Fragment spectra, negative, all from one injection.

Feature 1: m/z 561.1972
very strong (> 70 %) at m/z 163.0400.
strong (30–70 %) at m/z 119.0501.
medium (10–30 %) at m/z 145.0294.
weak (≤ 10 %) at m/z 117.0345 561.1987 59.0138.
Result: Likely formula C28H34O12 ([M-H]-, ion C28H33O12-).
Assigned peaks: 59.0138 = C2H3O2-; 117.0345 = C8H5O-; 119.0501 = C8H7O-; 145.0294 = C9H5O2-; 163.0400 = C9H7O3-; 561.1987 = C28H33O12- (precursor)

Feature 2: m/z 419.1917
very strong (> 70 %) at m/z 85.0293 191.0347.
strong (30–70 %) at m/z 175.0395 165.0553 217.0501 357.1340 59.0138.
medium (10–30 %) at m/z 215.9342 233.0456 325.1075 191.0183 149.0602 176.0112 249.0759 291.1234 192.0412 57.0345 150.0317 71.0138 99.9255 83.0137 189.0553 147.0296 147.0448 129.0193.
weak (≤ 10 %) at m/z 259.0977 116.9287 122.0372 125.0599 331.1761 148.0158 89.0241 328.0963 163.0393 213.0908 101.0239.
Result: Tentative composition C19H31O10-.
Assigned peaks: 57.0345 = C3H5O-; 59.0138 = C2H3O2-; 71.0138 = C3H3O2-; 83.0137 = C4H3O2-; 85.0293 = C4H5O2-; 89.0241 = C3H5O3-; 101.0239 = C4H5O3-; 125.0599 = C7H9O2-; 129.0193 = C5H5O4-; 147.0296 = C5H7O5-; 147.0448 = C9H7O2-; 149.0602 = C9H9O2-; 150.0317 = C8H6O3-•; 163.0393 = C9H7O3-; 165.0553 = C9H9O3-; 175.0395 = C10H7O3-; 189.0553 = C11H9O3-; 191.0347 = C10H7O4-; 213.0908 = C14H13O2-; 217.0501 = C12H9O4-; 291.1234 = C16H19O5- loss of C3H12O5; 331.1761 = C16H27O7- loss of C3H4O3

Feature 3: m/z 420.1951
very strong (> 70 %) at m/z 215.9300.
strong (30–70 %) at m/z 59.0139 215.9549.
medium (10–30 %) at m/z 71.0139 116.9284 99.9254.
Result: Tentative composition C19H31O10-. The selected precursor is its M+1 isotope peak.
